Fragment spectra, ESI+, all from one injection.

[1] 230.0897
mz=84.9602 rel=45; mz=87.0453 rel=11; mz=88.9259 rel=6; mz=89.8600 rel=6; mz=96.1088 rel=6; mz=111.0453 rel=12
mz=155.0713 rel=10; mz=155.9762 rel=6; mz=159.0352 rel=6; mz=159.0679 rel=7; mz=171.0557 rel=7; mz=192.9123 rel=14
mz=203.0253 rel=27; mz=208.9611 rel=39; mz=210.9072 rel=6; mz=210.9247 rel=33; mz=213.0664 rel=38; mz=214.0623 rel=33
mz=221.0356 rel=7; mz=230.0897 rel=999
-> Composition C10H13N3NaO2+; not identified further. This ion alone may not settle the call. Elutes at 81 s.

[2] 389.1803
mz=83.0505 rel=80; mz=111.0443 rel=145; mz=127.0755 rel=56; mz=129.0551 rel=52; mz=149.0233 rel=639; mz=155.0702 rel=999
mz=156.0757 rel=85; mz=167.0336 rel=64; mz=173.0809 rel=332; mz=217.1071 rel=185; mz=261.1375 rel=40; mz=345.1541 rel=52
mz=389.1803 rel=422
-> Tentatively 1,4,7,14,17-pentaoxacyclotricosane-8,13,18,23-tetrone, O=C1CCCCC(=O)OCCOC(=O)CCCCC(=O)OCCOCCO1 (C18H28O9, [M+H]+). Elutes at 82 s.
Assigned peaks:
83.0505 C5H7O+
111.0443 C6H7O2+
127.0755 C7H11O2+
129.0551 C6H9O3+
149.0233 C8H5O3+
167.0336 C8H7O4+
217.1071 C10H17O5+ (loss of C8H12O4)
345.1541 C16H25O8+ (loss of C2H4O)
389.1803 C18H29O9+ (precursor)
Ranked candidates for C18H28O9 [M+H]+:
1,4,7,14,17-pentaoxacyclotricosane-8,13,18,23-tetrone, O=C1CCCCC(=O)OCCOC(=O)CCCCC(=O)OCCOCCO1: 65%
something else: 35%

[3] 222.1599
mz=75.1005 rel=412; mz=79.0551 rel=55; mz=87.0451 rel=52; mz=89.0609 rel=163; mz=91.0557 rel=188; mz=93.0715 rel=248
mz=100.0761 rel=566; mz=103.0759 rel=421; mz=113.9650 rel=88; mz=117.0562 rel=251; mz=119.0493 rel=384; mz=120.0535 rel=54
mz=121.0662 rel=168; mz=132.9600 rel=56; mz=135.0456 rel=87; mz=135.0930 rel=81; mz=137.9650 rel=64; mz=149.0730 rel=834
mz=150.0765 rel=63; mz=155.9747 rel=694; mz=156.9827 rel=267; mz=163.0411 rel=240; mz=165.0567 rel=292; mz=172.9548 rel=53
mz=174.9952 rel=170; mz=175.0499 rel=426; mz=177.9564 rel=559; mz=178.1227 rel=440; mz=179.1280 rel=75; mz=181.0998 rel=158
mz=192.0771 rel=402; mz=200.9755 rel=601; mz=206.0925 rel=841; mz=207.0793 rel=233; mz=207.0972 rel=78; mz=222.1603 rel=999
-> C12H20N3O+; most likely C12H19N3O as [M+H]+. No structure assigned. Elutes at 83 s.

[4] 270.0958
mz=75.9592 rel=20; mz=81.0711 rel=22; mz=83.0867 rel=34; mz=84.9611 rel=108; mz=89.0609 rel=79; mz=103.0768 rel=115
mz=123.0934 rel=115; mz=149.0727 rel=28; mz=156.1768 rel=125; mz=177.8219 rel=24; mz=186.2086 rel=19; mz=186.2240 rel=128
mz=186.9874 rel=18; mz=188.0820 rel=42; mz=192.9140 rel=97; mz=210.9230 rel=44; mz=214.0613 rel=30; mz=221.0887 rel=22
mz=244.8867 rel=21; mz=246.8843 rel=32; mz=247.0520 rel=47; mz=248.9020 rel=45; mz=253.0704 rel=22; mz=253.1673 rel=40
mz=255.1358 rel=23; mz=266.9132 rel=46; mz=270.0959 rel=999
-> Mass differences fit NH3 to 253.0704. Fragments with one fitting formula: 123.0934 C7H11N2+, 89.0609 C4H9O2+, 83.0867 C6H11+, 81.0711 C6H9+. Formula: undetermined. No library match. Elutes at 84 s.

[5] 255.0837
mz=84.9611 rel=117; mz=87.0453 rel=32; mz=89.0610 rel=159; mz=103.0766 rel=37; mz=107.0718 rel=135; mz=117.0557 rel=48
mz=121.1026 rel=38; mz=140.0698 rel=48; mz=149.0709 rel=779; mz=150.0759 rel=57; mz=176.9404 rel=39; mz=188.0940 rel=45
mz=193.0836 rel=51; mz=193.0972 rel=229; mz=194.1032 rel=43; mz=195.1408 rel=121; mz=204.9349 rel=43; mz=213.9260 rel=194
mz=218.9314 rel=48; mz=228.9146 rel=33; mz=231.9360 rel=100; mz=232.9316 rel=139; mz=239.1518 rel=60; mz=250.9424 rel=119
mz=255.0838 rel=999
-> Tentative composition C10H16NaO6+. This ion alone may not settle the call. Some main peaks are unassigned, so the spectrum may be mixed. Elutes at 87 s.

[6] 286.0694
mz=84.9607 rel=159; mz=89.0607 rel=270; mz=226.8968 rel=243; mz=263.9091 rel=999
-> Likely inorganic or metal-containing ion. A better scan would help confirm this. Elutes at 87 s.

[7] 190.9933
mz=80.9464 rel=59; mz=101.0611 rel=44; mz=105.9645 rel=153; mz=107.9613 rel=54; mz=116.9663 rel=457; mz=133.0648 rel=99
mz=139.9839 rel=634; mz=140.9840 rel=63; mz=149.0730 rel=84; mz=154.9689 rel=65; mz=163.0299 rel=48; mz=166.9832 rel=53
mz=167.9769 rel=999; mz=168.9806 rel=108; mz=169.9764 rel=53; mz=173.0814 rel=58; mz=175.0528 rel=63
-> Likely inorganic or metal-containing ion. Elutes at 88 s.

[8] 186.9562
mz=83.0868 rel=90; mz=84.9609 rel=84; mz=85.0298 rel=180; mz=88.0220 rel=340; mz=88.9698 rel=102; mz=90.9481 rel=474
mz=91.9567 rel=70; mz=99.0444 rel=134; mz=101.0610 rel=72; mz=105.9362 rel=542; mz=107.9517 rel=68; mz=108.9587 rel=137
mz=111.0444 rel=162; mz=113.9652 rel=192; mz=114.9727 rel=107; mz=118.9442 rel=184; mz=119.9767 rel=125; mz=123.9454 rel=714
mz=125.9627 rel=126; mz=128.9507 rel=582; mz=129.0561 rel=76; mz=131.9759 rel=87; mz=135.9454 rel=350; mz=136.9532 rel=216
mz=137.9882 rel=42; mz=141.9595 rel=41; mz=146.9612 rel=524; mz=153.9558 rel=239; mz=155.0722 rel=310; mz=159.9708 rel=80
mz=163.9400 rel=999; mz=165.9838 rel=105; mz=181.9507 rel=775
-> Likely inorganic or metal-containing ion. Elutes at 89 s.

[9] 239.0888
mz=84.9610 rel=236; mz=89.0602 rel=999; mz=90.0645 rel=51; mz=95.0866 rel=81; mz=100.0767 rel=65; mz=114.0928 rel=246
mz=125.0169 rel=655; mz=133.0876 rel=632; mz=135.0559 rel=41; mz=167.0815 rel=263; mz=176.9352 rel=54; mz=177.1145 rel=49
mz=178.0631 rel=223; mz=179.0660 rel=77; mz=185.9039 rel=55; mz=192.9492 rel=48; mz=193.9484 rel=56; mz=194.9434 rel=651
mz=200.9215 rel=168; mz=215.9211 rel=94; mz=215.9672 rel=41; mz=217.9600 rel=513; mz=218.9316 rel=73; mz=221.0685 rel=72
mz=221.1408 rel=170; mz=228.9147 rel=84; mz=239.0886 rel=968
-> Tentative composition C10H16NaO5+. This ion alone may not settle the call. Some main peaks are unassigned, so the spectrum may be mixed. Elutes at 89 s.

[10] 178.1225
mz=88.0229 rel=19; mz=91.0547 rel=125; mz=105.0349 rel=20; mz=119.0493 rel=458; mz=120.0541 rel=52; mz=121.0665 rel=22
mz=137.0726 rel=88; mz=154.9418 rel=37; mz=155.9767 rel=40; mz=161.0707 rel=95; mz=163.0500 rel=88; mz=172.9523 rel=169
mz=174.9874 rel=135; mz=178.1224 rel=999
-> Composition C11H16NO+; not identified further. Elutes at 90 s.

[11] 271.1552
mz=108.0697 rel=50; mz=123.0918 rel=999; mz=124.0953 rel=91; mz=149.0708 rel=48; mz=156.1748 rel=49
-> Tentative composition C15H19N4O+. Elutes at 92 s.
Assigned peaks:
123.0918 C7H11N2+ (loss of C8H8N2O)
149.0708 C8H9N2O+ (loss of C7H10N2)
Ranked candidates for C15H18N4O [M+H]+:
1,3-bis(5-amino-2-methylphenyl)urea, Cc1ccc(N)cc1NC(=O)Nc1cc(N)ccc1C: 23%
1,3-bis(3-amino-4-methylphenyl)urea, Cc1ccc(NC(=O)Nc2ccc(C)c(N)c2)cc1N: 7%
something else: 70%

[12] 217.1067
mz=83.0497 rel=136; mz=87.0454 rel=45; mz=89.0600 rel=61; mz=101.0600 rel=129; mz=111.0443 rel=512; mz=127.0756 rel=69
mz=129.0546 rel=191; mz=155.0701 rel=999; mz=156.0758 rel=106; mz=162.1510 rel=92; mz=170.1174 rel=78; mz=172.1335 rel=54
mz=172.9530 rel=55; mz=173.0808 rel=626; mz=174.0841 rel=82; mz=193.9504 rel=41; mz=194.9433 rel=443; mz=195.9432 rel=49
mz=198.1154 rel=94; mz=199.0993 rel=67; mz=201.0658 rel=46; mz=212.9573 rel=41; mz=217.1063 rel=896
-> Tentative composition C10H17O5+. Elutes at 92 s.
Assigned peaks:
83.0497 C5H7O+ (loss of C5H10O4)
87.0454 C4H7O2+ (loss of C6H10O3)
89.0600 C4H9O2+ (loss of C6H8O3)
101.0600 C5H9O2+ (loss of C5H8O3)
111.0443 C6H7O2+ (loss of C4H10O3)
127.0756 C7H11O2+ (loss of C3H6O3)
129.0546 C6H9O3+ (loss of C4H8O2)
199.0993 C10H15O4+ (loss of H2O)
217.1063 C10H17O5+ (precursor)

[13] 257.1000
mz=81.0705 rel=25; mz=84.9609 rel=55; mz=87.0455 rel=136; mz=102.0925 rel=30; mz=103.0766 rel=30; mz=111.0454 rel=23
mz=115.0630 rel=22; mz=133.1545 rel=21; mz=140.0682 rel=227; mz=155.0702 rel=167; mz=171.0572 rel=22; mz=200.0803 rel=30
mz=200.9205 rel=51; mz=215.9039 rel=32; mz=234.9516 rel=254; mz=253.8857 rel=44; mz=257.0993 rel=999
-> Composition C10H18NaO6+; not identified further. This ion alone may not settle the call. Elutes at 93 s.

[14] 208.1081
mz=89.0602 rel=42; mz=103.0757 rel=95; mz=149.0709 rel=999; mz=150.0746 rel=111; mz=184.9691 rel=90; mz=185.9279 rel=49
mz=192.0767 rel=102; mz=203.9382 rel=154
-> C10H14N3O2+; most likely C10H13N3O2 as [M+H]+. No structure assigned. Elutes at 94 s.
Assigned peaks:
103.0757 C5H11O2+ (loss of C5H3N3)
149.0709 C8H9N2O+ (loss of C2H5NO)
192.0767 C9H10N3O2+ (loss of CH4)

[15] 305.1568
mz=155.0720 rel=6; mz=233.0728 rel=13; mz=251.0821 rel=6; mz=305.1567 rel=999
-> Tentative composition C12H26NaO7+. A better scan would help confirm this. Elutes at 95 s.

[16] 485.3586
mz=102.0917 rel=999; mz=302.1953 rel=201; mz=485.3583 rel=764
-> [M+H]+ of C26H48N2O6, probably CC1(C)CC(OC(=O)CCC(=O)OC2CC(C)(C)N(CCO)C(C)(C)C2)CC(C)(C)N1CCO. Class: Piperidines. Elutes at 95 s.
Assigned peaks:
102.0917 C5H12NO+
302.1953 C15H28NO5+ (loss of C11H21NO)
485.3583 C26H49N2O6+ (precursor)
Ranked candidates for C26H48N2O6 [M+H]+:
CC1(C)CC(OC(=O)CCC(=O)OC2CC(C)(C)N(CCO)C(C)(C)C2)CC(C)(C)N1CCO: 71%
CCON1C(C)(C)CC(OC(=O)CCC(=O)OC2CC(C)(C)N(OCC)C(C)(C)C2)CC1(C)C: 4%
something else: 25%

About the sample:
Sample origin: Homo sapiens
Mass spectrometer: Q Exactive
Study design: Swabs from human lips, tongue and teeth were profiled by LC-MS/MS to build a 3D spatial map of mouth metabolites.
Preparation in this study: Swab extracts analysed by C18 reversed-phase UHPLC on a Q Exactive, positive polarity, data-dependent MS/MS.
Method: C18 RP-UHPLC, Q Exactive, positive mode
Material: mouth swab
Data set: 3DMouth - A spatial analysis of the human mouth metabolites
